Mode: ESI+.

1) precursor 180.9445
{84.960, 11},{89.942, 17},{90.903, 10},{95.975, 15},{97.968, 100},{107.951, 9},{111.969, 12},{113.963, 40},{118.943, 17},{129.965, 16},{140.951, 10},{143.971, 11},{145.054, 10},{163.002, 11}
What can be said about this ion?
Likely inorganic or metal-containing ion. RT = 115 s

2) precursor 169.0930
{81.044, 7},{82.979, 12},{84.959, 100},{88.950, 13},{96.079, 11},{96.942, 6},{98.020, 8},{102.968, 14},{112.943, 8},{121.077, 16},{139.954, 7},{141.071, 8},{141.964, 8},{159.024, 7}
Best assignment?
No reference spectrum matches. Formula: undetermined. RT = 124 s

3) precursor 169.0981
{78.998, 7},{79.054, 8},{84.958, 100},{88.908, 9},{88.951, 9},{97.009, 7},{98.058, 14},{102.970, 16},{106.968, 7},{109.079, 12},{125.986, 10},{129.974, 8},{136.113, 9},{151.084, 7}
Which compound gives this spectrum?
Best ion formula, uncertain: C8H13N2O2+. A better scan would help confirm this. Some main peaks are unassigned, so the spectrum may be mixed. RT = 165 s

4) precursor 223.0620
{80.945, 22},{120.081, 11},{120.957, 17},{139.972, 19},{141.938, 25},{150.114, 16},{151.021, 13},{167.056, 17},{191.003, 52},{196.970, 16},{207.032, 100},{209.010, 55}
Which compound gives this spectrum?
Likely metal adduct ion. RT = 393 s

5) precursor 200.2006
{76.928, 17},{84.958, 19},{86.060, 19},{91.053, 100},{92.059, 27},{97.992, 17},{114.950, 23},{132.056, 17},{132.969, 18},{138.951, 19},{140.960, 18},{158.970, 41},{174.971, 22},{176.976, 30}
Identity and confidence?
Best ion formula, uncertain: C12H26NO+. Some main peaks are unassigned, so the spectrum may be mixed. RT = 362 s

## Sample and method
Acquired on: maXis
Run type: blank
Method: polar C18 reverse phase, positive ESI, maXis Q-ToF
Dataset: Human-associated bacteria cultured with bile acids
